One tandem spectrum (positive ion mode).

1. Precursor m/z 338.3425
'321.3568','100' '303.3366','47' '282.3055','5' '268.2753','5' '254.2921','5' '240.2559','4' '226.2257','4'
Ion formula probably C22H44NO+. A better scan would help confirm this. Some main peaks are unassigned, so the spectrum may be mixed. RT = 14.5 min

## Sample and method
Source: Homo sapiens
Acquired on: LTQ Velos ETD
This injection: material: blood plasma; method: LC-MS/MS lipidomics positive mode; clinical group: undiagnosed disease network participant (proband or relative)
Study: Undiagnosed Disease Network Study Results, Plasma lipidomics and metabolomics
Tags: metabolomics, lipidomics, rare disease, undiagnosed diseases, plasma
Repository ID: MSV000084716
